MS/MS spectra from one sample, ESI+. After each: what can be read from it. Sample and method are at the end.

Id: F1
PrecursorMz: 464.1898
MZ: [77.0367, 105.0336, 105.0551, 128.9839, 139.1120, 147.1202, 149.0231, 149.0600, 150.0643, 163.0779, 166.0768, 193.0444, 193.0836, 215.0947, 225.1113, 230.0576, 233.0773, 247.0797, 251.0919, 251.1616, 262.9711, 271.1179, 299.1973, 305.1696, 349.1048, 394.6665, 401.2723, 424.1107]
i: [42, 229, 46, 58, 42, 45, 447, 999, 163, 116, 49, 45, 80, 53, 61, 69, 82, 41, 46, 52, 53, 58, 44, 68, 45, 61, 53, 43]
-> Ion formula probably C23H30NO9+. RT 326 s.
Peak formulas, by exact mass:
349.1048 C21H17O5+
271.1179 C13H19O6+
251.0919 C13H15O5+
247.0797 C10H15O7+
225.1113 C12H17O4+
149.0600 C9H9O2+
149.0231 C8H5O3+
139.1120 C9H15O+
105.0551 C4H9O3+
105.0336 C7H5O+

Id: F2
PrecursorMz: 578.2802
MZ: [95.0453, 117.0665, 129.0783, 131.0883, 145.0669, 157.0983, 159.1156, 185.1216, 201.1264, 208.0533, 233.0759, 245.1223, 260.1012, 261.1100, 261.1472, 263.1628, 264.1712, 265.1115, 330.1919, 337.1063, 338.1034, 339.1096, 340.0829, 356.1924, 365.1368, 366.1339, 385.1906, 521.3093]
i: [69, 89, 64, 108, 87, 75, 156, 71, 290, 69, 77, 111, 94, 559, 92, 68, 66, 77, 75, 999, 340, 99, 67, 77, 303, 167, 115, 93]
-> Ion formula probably C26H44NO13+. Another ion of the same compound would help confirm this. RT 323 s.

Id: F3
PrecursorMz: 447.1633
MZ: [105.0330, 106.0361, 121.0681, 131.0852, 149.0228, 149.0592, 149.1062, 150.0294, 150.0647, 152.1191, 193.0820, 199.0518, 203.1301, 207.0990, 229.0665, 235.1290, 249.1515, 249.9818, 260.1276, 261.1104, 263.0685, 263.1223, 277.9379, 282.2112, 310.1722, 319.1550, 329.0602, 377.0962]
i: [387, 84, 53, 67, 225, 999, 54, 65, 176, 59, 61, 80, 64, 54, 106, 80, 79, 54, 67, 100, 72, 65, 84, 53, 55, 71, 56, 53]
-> Ion formula probably C23H27O9+. Another ion of the same compound would help confirm this. RT 329 s.
Peak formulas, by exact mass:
261.1104 C15H17O4+
149.0592 C9H9O2+
149.0228 C8H5O3+
131.0852 C10H11+
105.0330 C7H5O+

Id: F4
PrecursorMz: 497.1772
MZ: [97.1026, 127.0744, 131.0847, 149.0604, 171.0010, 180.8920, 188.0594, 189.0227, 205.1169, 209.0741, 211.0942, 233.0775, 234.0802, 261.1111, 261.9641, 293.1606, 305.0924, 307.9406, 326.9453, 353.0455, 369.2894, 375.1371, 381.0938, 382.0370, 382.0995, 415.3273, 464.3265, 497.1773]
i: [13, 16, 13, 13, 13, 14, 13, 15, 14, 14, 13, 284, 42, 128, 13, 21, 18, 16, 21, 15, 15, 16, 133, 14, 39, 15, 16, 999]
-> Ion formula probably C25H30NaO9+. A better scan would help confirm this. RT 357 s.
Peak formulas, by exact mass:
497.1773 precursor
381.0938 C19H18NaO7+
261.1111 C15H17O4+
233.0775 C11H14NaO4+
211.0942 C9H16NaO4+
189.0227 C3H9O9+
131.0847 C10H11+
127.0744 C7H11O2+

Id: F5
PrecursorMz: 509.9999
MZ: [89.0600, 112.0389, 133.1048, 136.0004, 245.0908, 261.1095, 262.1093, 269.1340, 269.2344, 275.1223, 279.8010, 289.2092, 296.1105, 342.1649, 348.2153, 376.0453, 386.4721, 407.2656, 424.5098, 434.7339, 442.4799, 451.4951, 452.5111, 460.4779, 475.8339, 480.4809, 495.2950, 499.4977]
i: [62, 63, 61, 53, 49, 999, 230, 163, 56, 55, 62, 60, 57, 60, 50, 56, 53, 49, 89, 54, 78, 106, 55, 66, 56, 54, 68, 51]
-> Low-mass fragments fit 112.0389 C5H6NO2+, 89.0600 C4H9O2+. No formula scored well. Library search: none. RT 350 s.

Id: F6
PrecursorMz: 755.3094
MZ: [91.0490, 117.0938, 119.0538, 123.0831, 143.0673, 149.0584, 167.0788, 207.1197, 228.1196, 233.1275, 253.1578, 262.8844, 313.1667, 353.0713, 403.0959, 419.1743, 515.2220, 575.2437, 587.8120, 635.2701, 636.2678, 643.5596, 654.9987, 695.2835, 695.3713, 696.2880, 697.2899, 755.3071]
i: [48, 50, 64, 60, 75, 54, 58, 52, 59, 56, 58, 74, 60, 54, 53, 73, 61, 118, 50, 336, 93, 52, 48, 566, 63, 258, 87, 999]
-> Ion formula probably C34H52NaO17+. A better scan would help confirm this. RT 344 s.
Peak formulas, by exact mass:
755.3071 precursor
695.2835 C32H48NaO15+ (C2H4O2 lost)
635.2701 C32H43O13+
575.2437 C28H40NaO11+
515.2220 C26H36NaO9+
419.1743 C15H31O13+
403.0959 C27H15O4+
353.0713 C12H17O12+
253.1578 C18H21O+
149.0584 C9H9O2+
143.0673 C5H12NaO3+

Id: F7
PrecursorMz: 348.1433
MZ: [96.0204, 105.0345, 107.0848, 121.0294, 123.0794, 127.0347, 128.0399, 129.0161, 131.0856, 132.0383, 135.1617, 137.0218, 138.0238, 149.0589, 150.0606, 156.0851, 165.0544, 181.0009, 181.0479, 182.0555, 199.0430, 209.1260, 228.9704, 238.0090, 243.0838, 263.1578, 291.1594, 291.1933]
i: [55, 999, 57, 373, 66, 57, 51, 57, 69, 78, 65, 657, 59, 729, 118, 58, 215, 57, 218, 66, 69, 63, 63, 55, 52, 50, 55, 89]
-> Ion formula probably C18H22NO6+. RT 340 s.

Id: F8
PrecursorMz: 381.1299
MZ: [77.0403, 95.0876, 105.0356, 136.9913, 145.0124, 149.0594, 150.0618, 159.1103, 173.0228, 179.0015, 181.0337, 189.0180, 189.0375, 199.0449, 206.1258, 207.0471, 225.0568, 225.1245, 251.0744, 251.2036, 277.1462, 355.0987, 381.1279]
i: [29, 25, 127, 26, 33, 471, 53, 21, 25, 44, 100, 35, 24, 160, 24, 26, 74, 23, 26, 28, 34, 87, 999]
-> Ion formula probably C20H22NaO6+. RT 386 s.

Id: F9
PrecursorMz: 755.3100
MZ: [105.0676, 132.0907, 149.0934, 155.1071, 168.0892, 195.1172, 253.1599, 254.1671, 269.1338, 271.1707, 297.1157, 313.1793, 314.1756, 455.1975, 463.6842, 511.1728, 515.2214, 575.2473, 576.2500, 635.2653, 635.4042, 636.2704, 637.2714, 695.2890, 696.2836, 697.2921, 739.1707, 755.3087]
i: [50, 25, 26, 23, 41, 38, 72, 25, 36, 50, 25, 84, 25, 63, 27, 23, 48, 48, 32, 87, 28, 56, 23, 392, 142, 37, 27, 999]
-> Ion formula probably C34H52NaO17+. RT 346 s.
Peak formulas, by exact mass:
755.3087 precursor
636.2704 C30H45NaO13+•
575.2473 C28H40NaO11+
515.2214 C26H36NaO9+
313.1793 C20H25O3+
297.1157 C11H21O9+
269.1338 C12H22NaO5+
195.1172 C15H15+
155.1071 C9H15O2+
149.0934 C8H14NaO+

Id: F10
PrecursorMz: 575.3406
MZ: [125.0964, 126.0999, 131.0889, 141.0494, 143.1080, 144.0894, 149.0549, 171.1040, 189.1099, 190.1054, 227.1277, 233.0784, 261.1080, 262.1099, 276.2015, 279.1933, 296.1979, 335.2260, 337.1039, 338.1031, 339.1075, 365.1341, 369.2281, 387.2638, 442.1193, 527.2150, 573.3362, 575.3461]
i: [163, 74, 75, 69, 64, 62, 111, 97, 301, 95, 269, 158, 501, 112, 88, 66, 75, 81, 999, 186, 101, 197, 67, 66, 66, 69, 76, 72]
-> Composition C29H51O11+; not identified further. A better scan would help confirm this. Much of the strong signal is not assigned to this ion. RT 363 s.

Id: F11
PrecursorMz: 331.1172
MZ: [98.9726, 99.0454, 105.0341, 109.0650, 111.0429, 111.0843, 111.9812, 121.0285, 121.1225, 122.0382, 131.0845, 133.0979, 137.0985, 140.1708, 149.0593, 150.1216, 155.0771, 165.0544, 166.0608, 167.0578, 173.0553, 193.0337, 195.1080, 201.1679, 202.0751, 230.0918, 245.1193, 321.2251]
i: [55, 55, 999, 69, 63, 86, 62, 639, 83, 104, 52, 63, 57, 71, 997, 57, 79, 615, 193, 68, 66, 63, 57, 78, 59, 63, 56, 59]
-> C18H19O6+; most likely C18H18O6 as [M+H]+. No structure assigned. A better scan would help confirm this. RT 340 s.
Ranked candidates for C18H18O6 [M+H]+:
O=C(OCCOCCOC(=O)c1ccc(O)cc1)c1ccccc1 (in silico): 0.15
O=C(OCCOCCOC(=O)c1ccccc1O)c1ccccc1 (in silico): 0.06
other: 0.79
Peak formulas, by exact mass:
165.0544 C9H9O3+
149.0593 C9H9O2+
131.0845 C10H11+
121.0285 C7H5O2+
111.0429 C6H7O2+
109.0650 C7H9O+
105.0341 C7H5O+

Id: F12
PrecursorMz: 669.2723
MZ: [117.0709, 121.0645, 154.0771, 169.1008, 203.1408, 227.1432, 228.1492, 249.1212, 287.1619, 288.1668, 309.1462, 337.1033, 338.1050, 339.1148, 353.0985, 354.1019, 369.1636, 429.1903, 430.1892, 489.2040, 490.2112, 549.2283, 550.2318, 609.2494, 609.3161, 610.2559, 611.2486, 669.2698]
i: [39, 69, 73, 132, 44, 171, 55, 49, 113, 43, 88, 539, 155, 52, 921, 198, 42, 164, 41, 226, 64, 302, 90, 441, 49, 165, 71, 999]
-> Ion formula probably C30H46NaO15+. RT 336 s.
Peak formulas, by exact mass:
669.2698 precursor
610.2559 C28H43NaO13+•
609.2494 C28H42NaO13+ (C2H4O2 lost)
549.2283 C26H38NaO11+
227.1432 C16H19O+
203.1408 C12H20NaO+
169.1008 C13H13+
121.0645 C8H9O+

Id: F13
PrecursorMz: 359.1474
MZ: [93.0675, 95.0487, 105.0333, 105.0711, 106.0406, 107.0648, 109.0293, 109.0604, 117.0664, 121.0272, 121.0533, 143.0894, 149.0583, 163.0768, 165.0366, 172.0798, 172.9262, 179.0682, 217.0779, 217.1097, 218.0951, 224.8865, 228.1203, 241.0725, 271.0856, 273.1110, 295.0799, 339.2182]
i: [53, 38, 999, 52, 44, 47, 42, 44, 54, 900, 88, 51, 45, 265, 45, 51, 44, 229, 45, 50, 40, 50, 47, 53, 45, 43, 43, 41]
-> C20H23O6+; most likely C20H22O6 as [M+H]+. No structure assigned. A better scan would help confirm this. RT 374 s.
Peak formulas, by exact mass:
273.1110 C16H17O4+ (C4H6O2 lost)
121.0272 C7H5O2+
105.0333 C7H5O+

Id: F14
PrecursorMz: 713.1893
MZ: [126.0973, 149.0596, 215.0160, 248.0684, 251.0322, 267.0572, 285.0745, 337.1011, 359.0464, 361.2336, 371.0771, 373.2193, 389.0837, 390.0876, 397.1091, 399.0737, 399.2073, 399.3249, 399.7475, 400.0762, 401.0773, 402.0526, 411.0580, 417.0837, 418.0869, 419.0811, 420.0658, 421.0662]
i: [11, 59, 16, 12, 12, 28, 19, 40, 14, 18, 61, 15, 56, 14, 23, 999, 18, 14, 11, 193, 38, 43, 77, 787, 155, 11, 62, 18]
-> Formula candidates: C23H41N2O21S+ (98% of fragment height). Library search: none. RT 384 s.

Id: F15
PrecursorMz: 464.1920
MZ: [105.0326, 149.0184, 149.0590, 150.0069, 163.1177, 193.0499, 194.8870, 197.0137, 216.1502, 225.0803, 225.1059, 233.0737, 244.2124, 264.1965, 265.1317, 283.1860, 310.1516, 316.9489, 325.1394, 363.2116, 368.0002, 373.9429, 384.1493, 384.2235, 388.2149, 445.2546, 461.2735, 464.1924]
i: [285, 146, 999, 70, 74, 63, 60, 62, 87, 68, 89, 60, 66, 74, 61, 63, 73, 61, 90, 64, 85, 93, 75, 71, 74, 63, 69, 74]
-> C23H30NO9+; most likely C23H26O9 as [M+NH4]+. No structure assigned. Class: Benzene and substituted derivatives. A better scan would help confirm this. RT 330 s.
Ranked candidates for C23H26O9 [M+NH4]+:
O=C(OCCOCCOC(=O)c1ccccc1C(=O)OCCOCCO)c1ccccc1 (in silico): 0.07
O=C(OCCOCCOCCOCCOC(=O)c1ccccc1C(=O)O)c1ccccc1 (in silico): 0.06
other: 0.87
Peak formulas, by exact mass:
464.1924 precursor
193.0499 C10H9O4+
149.0590 C9H9O2+
105.0326 C7H5O+

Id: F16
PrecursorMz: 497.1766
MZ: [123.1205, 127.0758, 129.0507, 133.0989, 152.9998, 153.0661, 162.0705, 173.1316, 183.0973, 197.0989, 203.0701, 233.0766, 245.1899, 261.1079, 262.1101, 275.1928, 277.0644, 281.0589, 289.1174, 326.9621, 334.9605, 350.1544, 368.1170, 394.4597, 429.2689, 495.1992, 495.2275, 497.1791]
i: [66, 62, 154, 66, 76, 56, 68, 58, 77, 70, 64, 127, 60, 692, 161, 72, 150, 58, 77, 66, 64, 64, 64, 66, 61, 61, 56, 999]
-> Ion formula probably C25H30NaO9+. A better scan would help confirm this. RT 353 s.

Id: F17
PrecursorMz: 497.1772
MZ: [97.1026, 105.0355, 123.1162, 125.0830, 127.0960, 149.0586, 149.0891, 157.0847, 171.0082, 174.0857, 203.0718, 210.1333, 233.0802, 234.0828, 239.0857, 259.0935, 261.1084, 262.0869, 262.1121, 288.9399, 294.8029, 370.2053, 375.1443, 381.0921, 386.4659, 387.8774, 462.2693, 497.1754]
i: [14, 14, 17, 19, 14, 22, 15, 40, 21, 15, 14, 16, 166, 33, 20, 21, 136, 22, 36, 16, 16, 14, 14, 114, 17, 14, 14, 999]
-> Ion formula probably C25H30NaO9+. RT 355 s.
Peak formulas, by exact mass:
497.1754 precursor
381.0921 C19H18NaO7+
375.1443 C20H23O7+
261.1084 C13H18NaO4+
259.0935 C13H16NaO4+
239.0857 C19H11+
233.0802 C13H13O4+
157.0847 C8H13O3+
149.0586 C9H9O2+
123.1162 C9H15+

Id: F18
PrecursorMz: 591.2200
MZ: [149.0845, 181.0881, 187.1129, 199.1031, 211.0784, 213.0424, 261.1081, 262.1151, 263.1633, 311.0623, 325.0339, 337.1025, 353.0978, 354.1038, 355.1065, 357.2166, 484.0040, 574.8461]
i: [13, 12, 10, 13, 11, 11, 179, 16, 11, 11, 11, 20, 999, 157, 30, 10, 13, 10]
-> C31H36NaO10+; most likely C31H36O10 as [M+Na]+. No structure assigned. RT 334 s.
Peak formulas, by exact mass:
353.0978 C18H18NaO6+
261.1081 C13H18NaO4+

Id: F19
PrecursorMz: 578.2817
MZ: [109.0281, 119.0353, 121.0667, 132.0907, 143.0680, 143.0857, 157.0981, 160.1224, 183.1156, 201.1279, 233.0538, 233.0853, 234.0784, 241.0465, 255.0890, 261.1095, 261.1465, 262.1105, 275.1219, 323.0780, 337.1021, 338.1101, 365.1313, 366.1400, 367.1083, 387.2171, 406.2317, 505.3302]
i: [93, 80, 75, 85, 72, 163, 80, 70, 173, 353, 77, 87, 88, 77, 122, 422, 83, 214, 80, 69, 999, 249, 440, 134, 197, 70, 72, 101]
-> Low-mass fragments fit 143.0857 C11H11+, 109.0281 C6H5O2+. No formula scored well. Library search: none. RT 322 s.

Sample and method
Organism or sample type: Homo sapiens
Acquired on: maXis
Study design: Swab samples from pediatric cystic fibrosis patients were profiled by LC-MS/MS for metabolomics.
Method: maXis LC-MS/MS
Clinical group: pediatric cystic fibrosis
Data set: Pediatric CF samples
Repository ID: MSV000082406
